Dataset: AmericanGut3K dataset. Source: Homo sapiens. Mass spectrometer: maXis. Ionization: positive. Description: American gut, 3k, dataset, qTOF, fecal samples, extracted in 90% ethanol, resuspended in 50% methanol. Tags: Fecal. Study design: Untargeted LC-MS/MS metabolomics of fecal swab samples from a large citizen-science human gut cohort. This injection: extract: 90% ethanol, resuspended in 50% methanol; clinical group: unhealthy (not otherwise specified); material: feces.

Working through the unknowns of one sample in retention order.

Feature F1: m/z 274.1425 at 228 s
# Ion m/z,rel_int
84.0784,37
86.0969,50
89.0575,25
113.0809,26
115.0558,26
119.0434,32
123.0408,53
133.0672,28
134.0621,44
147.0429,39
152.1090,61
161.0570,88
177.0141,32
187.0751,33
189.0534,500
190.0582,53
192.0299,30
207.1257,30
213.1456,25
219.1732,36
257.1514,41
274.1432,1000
C16H20NO3+; most likely C16H19NO3 as [M+H]+. No structure assigned. A better scan would help confirm this. Confidence 0.76.
Peaks: 274.1432 C16H20NO3+ (precursor) | 189.0534 C11H9O3+ loss of C5H11N | 187.0751 C12H11O2+ loss of C4H9NO | 147.0429 C9H7O2+ | 86.0969 C5H12N+
Structure candidates for C16H19NO3 [M+H]+, most likely first: O=C(C=CC=Cc1ccc(O)c(O)c1)N1CCCCC1 (16%) | other (84%)

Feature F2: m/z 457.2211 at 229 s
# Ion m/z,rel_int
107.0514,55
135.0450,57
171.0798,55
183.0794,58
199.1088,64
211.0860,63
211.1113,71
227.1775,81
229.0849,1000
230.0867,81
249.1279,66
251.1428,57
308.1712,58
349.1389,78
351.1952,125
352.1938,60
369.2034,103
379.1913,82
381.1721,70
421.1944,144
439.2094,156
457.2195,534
Ion formula probably C26H33O7+. Confidence 0.59.
Peaks: 457.2195 C26H33O7+ (precursor) | 439.2094 C26H31O6+ loss of H2O | 379.1913 C24H27O4+ loss of C2H6O3 | 369.2034 C23H29O4+ loss of C3H4O3 | 351.1952 C23H27O3+ | 251.1428 C18H19O+ | 249.1279 C18H17O+ | 229.0849 C14H13O3+ | 227.1775 C17H23+ | 211.1113 C15H15O+ | 183.0794 C13H11O+ | 171.0798 C12H11O+

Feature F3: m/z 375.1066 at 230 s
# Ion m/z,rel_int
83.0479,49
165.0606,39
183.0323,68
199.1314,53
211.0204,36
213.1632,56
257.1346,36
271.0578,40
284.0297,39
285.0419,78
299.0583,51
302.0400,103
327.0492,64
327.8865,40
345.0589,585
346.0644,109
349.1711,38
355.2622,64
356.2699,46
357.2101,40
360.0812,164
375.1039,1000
C19H19O8+; most likely C19H18O8 as [M+H]+. No structure assigned. Class: Flavonoids. Confidence 0.80.
Peaks: 375.1039 C19H19O8+ (precursor) | 360.0812 C18H16O8+• | 345.0589 C17H13O8+ loss of C2H6 | 327.0492 C17H11O7+ loss of C2H8O | 302.0400 C15H10O7+• | 271.0578 C15H11O5+
Structure candidates for C19H18O8 [M+H]+, most likely first: COc1c(OC)c(OC)c2c(=O)cc(-c3ccc(O)c(O)c3)oc2c1OC (20%) | other (80%)

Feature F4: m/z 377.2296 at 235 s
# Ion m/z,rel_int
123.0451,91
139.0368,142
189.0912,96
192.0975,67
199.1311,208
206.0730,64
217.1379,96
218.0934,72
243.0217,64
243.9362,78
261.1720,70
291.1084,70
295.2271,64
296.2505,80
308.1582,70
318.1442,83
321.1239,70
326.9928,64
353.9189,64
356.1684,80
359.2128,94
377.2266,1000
Ion formula probably C20H34NaO5+.

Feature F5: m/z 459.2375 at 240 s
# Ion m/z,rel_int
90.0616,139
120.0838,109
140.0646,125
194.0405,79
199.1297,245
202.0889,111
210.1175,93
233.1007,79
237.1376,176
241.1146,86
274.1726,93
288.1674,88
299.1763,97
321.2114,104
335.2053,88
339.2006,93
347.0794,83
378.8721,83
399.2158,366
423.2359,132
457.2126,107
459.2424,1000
Neutral losses: C2H4O2 to 399.2158. Formula: undetermined. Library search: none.

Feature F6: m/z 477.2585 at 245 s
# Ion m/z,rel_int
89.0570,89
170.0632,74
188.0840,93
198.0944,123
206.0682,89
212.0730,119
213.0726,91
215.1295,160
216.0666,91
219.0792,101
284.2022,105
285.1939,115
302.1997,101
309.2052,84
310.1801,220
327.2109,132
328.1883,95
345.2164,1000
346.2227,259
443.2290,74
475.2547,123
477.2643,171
Neutral losses: C5H8O4 to 345.2164. Formula: undetermined. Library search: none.

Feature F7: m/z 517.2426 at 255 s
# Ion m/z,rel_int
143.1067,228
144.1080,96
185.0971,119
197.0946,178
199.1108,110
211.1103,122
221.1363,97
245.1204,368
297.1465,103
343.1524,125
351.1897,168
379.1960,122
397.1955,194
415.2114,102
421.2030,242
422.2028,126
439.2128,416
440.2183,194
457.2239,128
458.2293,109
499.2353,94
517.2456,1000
Composition C28H37O9+; not identified further.

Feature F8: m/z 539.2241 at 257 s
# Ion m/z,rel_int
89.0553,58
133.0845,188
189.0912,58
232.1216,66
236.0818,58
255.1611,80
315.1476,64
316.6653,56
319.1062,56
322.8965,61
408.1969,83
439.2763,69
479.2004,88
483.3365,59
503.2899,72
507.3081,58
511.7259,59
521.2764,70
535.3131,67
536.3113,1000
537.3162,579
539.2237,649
Ion formula probably C28H36NaO9+. A better scan would help confirm this. Much of the strong signal is not assigned to this ion.

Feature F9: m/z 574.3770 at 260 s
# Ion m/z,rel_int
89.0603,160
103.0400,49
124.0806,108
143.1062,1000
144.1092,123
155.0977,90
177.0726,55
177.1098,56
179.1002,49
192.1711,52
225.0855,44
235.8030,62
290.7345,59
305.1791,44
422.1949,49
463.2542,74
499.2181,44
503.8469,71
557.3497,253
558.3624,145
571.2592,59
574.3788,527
Composition C26H56NO12+; not identified further. A better scan would help confirm this. Confidence 0.94.
Peaks: 574.3788 C26H56NO12+ (precursor) | 557.3497 C26H53O12+ loss of NH3 | 143.1062 C8H15O2+ | 89.0603 C4H9O2+

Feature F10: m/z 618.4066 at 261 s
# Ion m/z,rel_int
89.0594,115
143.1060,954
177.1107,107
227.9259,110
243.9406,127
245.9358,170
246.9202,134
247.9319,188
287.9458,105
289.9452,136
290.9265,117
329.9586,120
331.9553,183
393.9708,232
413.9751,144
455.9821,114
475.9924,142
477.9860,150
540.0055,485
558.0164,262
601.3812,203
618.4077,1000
C28H60NO13+; most likely C28H56O13 as [M+NH4]+. No structure assigned.

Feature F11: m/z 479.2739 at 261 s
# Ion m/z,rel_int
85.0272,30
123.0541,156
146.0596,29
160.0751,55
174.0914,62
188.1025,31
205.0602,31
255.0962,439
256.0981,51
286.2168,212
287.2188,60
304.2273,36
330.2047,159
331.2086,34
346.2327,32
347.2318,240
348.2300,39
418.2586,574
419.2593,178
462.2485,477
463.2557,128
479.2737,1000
Ion formula probably C25H39N2O7+. Confidence 0.71.
Peaks: 479.2737 C25H39N2O7+ (precursor) | 463.2557 C25H37NO7+• | 462.2485 C25H36NO7+ loss of NH3 | 418.2586 C24H36NO5+ loss of CH3NO2 | 348.2300 C24H30NO+ | 347.2318 C20H31N2O3+ | 330.2047 C20H28NO3+ | 304.2273 C19H30NO2+ | 286.2168 C19H28NO+ | 255.0962 C11H15N2O5+ | 205.0602 C10H9N2O3+ | 174.0914 C11H12NO+ | 160.0751 C10H10NO+ | 146.0596 C9H8NO+ | 123.0541 C6H7N2O+ | 85.0272 C4H5O2+

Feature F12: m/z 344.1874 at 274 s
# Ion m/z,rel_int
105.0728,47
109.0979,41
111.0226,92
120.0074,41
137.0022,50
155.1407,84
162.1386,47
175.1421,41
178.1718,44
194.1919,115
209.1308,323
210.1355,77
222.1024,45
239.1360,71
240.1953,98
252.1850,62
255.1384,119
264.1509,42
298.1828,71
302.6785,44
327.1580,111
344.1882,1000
C15H31NNaO4S+; most likely C15H31NO4S as [M+Na]+. No structure assigned. Another ion of the same compound would help confirm this. Confidence 0.76.
Peaks: 344.1882 C15H31NNaO4S+ (precursor) | 327.1580 C15H28NaO4S+ loss of NH3 | 255.1384 C12H24NaO2S+ loss of C3H7NO2 | 240.1953 C14H26NO2+ | 105.0728 C5H13S+

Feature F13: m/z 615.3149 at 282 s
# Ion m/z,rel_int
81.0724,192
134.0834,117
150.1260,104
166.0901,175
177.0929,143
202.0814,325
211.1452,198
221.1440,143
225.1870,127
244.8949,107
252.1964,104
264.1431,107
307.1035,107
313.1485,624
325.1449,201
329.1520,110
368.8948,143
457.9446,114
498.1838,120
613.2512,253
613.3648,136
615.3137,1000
Composition C33H44N4NaO6+; not identified further. A better scan would help confirm this.

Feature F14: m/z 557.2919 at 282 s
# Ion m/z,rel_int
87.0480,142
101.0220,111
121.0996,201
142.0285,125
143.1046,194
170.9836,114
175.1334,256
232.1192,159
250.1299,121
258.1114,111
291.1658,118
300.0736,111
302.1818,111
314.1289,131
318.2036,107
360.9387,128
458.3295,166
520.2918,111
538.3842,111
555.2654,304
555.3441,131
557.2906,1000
Formula: undetermined. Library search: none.

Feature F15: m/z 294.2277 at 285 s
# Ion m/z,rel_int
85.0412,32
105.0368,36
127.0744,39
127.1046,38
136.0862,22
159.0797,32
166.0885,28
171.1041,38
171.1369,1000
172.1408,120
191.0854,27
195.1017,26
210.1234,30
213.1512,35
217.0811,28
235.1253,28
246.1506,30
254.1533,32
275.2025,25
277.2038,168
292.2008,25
Composition C14H32NO5+; not identified further. Much of the strong signal is not assigned to this ion.
